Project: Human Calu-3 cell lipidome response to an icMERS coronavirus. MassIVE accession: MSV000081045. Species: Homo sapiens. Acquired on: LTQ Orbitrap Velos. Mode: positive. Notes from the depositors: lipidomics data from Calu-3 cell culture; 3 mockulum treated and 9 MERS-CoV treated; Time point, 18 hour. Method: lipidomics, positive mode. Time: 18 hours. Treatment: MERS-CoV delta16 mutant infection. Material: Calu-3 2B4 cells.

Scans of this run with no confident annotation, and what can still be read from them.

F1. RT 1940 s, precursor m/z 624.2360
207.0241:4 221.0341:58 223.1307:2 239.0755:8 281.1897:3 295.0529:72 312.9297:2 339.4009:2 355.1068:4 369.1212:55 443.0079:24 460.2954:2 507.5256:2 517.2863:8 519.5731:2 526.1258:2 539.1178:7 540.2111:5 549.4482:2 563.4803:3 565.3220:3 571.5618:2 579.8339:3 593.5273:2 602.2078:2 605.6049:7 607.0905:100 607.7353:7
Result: Likely siloxane background ion. A better scan would help confirm this.

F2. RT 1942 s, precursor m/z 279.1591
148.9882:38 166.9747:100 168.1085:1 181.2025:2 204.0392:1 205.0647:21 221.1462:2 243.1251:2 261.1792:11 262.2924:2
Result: The ion is C16H23O4+. A better scan would help confirm this. Much of the strong signal is not assigned to this ion.

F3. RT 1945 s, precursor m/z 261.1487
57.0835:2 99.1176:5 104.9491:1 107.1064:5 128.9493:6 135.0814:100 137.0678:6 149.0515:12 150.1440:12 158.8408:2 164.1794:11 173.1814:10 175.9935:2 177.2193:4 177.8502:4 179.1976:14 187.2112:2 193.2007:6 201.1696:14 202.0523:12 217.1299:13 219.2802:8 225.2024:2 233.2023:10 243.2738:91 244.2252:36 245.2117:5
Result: Tentative composition C16H21O3+. A better scan would help confirm this. Much of the strong signal is not assigned to this ion.

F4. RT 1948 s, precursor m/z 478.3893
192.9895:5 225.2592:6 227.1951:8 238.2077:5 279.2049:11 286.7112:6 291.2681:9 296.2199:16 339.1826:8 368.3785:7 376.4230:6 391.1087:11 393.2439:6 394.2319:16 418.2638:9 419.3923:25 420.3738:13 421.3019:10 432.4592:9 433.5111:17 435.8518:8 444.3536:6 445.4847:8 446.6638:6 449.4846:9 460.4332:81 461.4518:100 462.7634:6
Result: Tentative composition C29H52NO4+. A better scan would help confirm this.

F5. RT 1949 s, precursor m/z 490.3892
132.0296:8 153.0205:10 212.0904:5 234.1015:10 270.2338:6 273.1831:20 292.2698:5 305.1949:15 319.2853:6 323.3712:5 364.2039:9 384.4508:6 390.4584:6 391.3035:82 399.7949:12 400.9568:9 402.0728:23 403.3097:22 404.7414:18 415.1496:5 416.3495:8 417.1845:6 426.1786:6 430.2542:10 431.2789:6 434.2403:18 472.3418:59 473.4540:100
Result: Tentative composition C30H52NO4+. Much of the strong signal is not assigned to this ion.

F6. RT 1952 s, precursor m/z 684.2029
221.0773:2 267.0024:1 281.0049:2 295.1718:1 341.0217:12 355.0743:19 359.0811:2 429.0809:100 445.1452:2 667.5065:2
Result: Likely siloxane background ion. A better scan would help confirm this.

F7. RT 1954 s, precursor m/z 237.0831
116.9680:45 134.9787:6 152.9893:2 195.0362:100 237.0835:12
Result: Reads as calcium adduct ion (CaC8H21O3S+).

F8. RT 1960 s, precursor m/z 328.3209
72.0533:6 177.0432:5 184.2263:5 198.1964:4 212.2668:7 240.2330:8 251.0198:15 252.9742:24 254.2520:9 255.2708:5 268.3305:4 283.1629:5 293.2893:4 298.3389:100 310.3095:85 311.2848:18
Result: The ion is C20H42NO2+.

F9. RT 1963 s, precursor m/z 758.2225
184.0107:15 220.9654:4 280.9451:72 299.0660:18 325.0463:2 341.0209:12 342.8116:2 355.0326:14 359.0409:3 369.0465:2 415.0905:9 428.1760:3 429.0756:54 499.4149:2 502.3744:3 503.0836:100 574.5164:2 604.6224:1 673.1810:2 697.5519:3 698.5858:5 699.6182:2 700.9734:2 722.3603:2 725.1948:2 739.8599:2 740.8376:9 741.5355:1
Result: Likely siloxane background ion. A better scan would help confirm this.

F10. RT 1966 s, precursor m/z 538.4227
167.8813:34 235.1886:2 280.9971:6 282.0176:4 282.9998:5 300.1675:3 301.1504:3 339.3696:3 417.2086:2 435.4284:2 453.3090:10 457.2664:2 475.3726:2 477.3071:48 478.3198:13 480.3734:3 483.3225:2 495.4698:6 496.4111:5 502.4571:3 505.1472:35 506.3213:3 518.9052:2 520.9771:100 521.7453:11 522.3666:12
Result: The ion is C28H61NO6P+. A better scan would help confirm this.

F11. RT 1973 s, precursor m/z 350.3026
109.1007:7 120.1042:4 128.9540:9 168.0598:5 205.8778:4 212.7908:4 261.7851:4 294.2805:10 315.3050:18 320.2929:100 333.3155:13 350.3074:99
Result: Losses from the precursor: CH2O to 320.2929. Small ions: 109.1007 C8H13+.

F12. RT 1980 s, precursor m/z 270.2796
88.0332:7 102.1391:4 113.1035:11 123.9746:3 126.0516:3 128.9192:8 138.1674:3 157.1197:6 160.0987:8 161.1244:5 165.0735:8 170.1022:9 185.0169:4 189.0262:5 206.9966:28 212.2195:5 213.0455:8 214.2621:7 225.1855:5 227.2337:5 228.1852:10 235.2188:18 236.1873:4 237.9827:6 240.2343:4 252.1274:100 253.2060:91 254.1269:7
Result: Tentative composition C17H36NO+. A better scan would help confirm this.

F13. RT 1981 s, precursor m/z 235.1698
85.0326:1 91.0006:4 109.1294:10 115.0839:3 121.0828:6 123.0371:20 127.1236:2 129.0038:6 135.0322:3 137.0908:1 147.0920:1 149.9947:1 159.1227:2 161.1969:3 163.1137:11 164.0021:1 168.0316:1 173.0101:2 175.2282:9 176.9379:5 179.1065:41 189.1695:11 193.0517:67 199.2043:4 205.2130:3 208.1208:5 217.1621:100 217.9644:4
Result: Tentative composition C15H23O2+. A better scan would help confirm this.

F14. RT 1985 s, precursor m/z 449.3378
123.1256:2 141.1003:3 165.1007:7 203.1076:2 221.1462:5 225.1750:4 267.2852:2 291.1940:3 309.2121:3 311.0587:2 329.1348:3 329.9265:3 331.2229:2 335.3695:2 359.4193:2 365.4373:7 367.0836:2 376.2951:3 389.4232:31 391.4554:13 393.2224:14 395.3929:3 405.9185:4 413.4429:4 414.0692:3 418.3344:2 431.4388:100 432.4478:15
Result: Tentative composition C26H45N2O4+. A better scan would help confirm this. Much of the strong signal is not assigned to this ion.

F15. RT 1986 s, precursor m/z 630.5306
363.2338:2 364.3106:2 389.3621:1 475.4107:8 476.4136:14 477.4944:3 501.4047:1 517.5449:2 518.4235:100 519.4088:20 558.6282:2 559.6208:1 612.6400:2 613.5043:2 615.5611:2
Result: Likely inorganic or metal-containing ion. A better scan would help confirm this.

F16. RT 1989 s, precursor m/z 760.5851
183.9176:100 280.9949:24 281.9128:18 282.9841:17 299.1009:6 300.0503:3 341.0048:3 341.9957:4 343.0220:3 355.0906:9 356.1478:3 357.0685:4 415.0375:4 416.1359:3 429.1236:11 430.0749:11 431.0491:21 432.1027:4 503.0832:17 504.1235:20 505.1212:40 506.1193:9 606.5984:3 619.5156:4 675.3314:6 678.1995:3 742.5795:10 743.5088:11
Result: The ion is C42H83NO8P+. Much of the strong signal is not assigned to this ion.

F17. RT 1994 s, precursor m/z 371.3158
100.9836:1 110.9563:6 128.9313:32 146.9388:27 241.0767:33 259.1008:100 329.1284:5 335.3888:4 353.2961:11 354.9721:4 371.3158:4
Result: The ion is C22H43O4+. A better scan would help confirm this. Much of the strong signal is not assigned to this ion.

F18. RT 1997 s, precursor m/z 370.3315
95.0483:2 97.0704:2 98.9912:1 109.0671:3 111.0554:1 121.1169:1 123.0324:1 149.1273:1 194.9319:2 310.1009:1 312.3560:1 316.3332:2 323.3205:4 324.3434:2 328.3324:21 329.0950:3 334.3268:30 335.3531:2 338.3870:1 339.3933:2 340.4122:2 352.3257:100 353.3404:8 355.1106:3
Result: Tentative composition C22H44NO3+. A better scan would help confirm this.

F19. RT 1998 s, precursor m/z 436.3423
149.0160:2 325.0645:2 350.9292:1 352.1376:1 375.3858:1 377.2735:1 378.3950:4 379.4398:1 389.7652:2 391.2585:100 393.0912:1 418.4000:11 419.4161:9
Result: Tentative composition C26H46NO4+. Much of the strong signal is not assigned to this ion.
